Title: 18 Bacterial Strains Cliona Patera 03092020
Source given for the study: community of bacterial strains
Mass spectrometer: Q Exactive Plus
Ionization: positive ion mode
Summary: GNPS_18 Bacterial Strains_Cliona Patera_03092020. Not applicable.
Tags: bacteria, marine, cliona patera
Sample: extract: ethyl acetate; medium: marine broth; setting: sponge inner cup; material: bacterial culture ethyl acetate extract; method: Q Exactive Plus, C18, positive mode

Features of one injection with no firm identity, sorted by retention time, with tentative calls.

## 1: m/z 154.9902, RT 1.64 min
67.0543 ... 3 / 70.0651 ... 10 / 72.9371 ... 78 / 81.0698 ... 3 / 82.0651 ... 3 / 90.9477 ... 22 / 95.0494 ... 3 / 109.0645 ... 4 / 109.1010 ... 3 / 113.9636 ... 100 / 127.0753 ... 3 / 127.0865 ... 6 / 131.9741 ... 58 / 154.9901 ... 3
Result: Reads as inorganic or metal-containing ion. (p = 0.80)

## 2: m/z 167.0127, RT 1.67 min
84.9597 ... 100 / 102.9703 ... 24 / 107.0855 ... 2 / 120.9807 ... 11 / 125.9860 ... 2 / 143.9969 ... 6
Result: Reads as inorganic or metal-containing ion. (p = 0.80)

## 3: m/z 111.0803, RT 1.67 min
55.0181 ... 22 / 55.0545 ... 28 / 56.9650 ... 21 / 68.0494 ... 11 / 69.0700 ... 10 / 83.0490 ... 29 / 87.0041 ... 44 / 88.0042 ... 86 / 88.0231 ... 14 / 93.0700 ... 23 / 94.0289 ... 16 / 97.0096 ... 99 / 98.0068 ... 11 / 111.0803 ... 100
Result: Best ion formula, uncertain: C7H11O+. This spectrum alone may not be enough to confirm it.

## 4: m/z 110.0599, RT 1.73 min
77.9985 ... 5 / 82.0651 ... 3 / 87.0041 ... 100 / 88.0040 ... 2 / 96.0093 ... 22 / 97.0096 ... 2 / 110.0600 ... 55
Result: Best ion formula, uncertain: C6H8NO+. Some main peaks are unassigned, so the spectrum may be mixed.

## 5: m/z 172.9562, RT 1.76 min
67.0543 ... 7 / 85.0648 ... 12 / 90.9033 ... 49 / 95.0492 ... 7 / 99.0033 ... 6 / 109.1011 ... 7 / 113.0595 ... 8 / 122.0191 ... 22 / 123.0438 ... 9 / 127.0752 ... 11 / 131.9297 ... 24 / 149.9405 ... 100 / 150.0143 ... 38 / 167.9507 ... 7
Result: Reads as iron adduct ion (FeC4H6N2Cl+). (p = 0.88)

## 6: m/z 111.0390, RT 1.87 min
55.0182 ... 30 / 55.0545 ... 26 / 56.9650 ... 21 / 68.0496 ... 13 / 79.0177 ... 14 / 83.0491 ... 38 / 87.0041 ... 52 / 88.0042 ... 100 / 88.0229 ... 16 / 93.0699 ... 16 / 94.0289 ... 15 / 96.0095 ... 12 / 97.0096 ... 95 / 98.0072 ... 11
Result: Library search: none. Formula: undetermined.

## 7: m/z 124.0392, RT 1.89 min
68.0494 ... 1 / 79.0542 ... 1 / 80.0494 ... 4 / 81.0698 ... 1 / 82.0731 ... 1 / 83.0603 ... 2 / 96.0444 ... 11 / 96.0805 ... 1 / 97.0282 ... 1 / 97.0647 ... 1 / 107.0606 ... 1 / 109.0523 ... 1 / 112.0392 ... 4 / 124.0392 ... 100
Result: Best ion formula, uncertain: C6H6NO2+. This spectrum alone may not be enough to confirm it. (p = 0.62).
Candidates for C6H5NO2 [M+H]+, with the chance of each: nicotinic acid, O=C(O)c1cccnc1: 0.15; Isonicotinic acid, O=C(O)c1ccncc1: 0.07; something else: 0.78
Annotated peaks: 124.0392 C6H6NO2+ (precursor); 97.0282 C5H5O2+ (loss of HCN); 96.0444 C5H6NO+ (loss of CO); 80.0494 C5H6N+ (loss of CO2); 68.0494 C4H6N+ (loss of C2O2)

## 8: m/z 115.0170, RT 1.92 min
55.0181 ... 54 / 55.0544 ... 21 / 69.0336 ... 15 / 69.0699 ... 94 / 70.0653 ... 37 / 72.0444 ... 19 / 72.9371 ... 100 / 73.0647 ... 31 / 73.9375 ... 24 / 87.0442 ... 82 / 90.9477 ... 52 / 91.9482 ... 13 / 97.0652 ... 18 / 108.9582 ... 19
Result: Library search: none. Formula: undetermined.

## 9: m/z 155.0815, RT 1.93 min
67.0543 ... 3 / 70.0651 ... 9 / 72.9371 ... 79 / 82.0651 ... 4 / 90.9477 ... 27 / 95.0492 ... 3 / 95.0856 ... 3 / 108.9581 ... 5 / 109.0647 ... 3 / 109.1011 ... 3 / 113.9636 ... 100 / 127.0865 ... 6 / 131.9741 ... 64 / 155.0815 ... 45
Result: The ion is C7H11N2O2+. Some main peaks are unassigned, so the spectrum may be mixed.

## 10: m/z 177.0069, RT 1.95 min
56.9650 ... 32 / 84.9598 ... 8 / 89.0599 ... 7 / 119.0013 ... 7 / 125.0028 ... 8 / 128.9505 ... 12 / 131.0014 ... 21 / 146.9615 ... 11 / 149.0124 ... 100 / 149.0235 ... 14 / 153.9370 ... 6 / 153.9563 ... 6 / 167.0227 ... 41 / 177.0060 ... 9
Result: Reads as metal adduct ion. (p = 0.85)

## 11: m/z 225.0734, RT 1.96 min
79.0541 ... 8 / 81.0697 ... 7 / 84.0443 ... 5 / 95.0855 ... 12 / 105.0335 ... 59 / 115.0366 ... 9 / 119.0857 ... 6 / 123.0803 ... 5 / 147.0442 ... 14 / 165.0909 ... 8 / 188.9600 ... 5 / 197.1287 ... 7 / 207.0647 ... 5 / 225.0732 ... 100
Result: Best ion formula, uncertain: C9H14NaO5+. This spectrum alone may not be enough to confirm it. (p = 0.68).
Annotated peaks: 225.0732 C9H14NaO5+ (precursor); 147.0442 C9H7O2+ (loss of H7NaO3); 123.0803 C8H11O+; 115.0366 C3H8NaO3+; 105.0335 C7H5O+; 95.0855 C7H11+; 81.0697 C6H9+; 79.0541 C6H7+

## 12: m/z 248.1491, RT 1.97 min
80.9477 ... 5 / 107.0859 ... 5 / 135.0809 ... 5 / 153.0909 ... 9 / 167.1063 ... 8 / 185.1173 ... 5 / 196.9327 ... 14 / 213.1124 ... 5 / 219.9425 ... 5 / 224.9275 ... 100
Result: Best ion formula, uncertain: C11H22NO5+. This spectrum alone may not be enough to confirm it. Some main peaks are unassigned, so the spectrum may be mixed.

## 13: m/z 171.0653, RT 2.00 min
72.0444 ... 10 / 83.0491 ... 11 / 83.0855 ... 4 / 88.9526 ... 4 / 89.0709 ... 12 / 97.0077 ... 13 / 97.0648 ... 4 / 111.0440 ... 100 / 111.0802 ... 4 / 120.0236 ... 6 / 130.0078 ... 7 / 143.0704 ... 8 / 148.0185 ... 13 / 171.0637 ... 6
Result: Best ion formula, uncertain: C8H11O4+. This spectrum alone may not be enough to confirm it. (p = 0.71).
Annotated peaks: 171.0637 C8H11O4+ (precursor); 143.0704 C7H11O3+ (loss of CO); 111.0440 C6H7O2+ (loss of C2H4O2); 83.0491 C5H7O+ (loss of C3H4O3)

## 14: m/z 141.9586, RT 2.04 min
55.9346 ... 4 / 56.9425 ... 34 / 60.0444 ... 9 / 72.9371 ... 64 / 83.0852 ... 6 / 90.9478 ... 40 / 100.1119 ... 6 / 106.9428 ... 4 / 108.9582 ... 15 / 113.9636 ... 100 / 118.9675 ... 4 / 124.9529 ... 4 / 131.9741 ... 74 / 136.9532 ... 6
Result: Reads as inorganic or metal-containing ion. (p = 0.80)

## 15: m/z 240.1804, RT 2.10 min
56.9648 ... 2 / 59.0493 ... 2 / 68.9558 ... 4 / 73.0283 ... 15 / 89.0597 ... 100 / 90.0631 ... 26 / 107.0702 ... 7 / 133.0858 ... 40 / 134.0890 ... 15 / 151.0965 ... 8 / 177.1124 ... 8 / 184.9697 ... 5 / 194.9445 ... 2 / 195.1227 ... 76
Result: [M+NH4]+ of C10H22O5; a weak lead is 3,6,9,12-Tetraoxatetradecan-1-ol, CCOCCOCCOCCOCCO or something close to it. Likely class: Organooxygen compounds. (p = 0.52).
Candidates for C10H22O5 [M+NH4]+, with the chance of each: 3,6,9,12-Tetraoxatetradecan-1-ol, CCOCCOCCOCCOCCO: 0.45; something else: 0.55
Annotated peaks: 195.1227 C8H19O5+ (loss of C2H7N); 177.1124 C8H17O4+ (loss of C2H9NO); 151.0965 C6H15O4+ (loss of C4H11NO); 107.0702 C4H11O3+; 89.0597 C4H9O2+; 73.0283 C3H5O2+

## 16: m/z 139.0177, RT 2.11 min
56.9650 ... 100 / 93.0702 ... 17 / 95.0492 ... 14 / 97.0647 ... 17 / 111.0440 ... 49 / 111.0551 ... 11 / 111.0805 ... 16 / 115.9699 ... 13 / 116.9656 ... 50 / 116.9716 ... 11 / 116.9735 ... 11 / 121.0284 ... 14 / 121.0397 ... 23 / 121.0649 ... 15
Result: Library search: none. Formula: undetermined.

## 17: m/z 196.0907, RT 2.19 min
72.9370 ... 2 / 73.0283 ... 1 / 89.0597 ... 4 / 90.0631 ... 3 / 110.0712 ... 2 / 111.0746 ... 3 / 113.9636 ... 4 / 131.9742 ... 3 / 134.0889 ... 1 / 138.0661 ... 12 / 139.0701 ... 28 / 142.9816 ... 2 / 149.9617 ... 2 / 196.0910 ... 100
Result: Reads as iron adduct ion (FeC10H20+). (p = 0.54)

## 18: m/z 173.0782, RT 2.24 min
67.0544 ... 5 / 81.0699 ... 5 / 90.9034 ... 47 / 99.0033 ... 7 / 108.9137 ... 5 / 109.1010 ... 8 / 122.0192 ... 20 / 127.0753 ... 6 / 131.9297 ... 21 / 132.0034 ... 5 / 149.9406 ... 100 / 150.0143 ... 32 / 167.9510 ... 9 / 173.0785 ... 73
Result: Best ion formula, uncertain: C6H14NaO4+. Some main peaks are unassigned, so the spectrum may be mixed.

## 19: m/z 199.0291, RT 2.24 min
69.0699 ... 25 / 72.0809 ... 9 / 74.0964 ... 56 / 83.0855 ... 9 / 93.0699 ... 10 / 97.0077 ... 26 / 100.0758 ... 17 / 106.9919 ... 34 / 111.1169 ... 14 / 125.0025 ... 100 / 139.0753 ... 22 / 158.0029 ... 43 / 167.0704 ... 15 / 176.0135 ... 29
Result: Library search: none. Formula: undetermined.

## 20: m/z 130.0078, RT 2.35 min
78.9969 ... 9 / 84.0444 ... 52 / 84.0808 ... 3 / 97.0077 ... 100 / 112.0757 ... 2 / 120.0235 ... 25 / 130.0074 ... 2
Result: Reads as aluminium adduct ion (AlC3H5NO3+). (p = 0.52)

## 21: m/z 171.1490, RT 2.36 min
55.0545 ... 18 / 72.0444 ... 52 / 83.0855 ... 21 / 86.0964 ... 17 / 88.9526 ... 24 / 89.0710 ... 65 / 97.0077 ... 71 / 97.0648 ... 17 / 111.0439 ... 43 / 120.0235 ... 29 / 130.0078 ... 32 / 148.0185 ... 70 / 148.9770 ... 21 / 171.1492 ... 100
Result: Best ion formula, uncertain: C9H19N2O+. Another ion of the same compound would help confirm this.

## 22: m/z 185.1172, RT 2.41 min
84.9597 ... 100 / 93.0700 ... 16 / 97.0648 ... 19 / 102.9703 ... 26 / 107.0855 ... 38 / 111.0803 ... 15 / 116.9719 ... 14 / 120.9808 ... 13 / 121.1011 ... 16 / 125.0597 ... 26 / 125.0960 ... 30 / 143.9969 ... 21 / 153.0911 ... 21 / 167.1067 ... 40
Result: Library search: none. Formula: undetermined. Neutral losses: H2O to 167.1067, CH4O to 153.0911, C2H4O2 to 125.0960. Low-mass fragments fit 107.0855 C8H11+, 97.0648 C6H9O+, 93.0700 C7H9+.

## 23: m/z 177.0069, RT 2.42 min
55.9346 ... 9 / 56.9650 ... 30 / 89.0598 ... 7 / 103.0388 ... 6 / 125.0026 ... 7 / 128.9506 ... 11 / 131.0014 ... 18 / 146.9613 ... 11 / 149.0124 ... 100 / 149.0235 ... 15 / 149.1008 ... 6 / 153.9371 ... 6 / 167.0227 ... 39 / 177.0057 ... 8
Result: Reads as metal adduct ion. (p = 0.85)

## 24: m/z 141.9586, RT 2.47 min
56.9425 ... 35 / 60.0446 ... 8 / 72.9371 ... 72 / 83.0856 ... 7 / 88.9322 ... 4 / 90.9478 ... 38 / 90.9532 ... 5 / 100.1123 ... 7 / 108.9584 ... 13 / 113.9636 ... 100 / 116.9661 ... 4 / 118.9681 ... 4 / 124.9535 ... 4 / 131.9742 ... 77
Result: Reads as inorganic or metal-containing ion. (p = 0.80)

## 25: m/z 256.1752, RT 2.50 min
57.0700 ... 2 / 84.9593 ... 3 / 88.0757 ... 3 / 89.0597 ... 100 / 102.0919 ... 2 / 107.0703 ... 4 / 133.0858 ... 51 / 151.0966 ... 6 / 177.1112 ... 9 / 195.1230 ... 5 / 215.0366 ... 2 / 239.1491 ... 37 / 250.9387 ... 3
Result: Likely pentaethylene glycol, OCCOCCOCCOCCOCCO (C10H22O6, [M+NH4]+). Likely class: Organooxygen compounds. (p = 0.74).
Candidates for C10H22O6 [M+NH4]+, with the chance of each: pentaethylene glycol, OCCOCCOCCOCCOCCO: 0.74; something else: 0.26
Annotated peaks: 239.1491 C10H23O6+ (loss of NH3); 195.1230 C8H19O5+ (loss of C2H7NO); 151.0966 C6H15O4+; 133.0858 C6H13O3+; 89.0597 C4H9O2+

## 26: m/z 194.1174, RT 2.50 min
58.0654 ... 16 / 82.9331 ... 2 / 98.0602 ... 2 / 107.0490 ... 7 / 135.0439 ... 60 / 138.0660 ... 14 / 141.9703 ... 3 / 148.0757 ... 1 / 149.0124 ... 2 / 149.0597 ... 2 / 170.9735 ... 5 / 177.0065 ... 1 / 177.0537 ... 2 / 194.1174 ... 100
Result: [M]+ of C11H16NO2; a weak lead is (4-carboxyphenyl)methyl-trimethylazanium, C[N+](C)(C)Cc1ccc(C(=O)O)cc1 or something close to it. (p = 0.51).
Candidates for C11H16NO2 [M]+, with the chance of each: (4-carboxyphenyl)methyl-trimethylazanium, C[N+](C)(C)Cc1ccc(C(=O)O)cc1: 0.33; (3-carboxyphenyl)methyl-trimethylazanium, C[N+](C)(C)Cc1cccc(C(=O)O)c1: 0.06; something else: 0.61
Annotated peaks: 194.1174 C11H16NO2+ (precursor); 135.0439 C8H7O2+ (loss of C3H9N); 107.0490 C7H7O+ (loss of C4H9NO); 58.0654 C3H8N+

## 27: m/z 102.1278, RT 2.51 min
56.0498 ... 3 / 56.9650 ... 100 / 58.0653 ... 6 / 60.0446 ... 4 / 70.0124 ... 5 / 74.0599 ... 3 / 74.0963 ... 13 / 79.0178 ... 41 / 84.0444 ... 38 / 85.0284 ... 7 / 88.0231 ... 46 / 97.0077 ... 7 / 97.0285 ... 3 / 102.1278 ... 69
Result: Best ion formula, uncertain: C6H16N+. Some main peaks are unassigned, so the spectrum may be mixed.

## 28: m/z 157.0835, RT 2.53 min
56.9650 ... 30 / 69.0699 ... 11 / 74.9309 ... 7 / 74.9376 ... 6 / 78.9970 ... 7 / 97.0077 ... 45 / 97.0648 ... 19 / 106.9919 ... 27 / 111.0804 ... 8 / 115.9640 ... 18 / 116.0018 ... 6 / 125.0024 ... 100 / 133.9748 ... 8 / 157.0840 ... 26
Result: Best ion formula, uncertain: C6H14NaO3+. Some main peaks are unassigned, so the spectrum may be mixed.

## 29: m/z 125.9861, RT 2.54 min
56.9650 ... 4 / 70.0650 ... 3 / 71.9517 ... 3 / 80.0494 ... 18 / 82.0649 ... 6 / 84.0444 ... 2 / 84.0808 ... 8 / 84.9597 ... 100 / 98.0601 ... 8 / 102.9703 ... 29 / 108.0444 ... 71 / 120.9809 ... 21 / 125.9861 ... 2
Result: Reads as calcium adduct ion (CaC3H4NO2+). (p = 0.65)
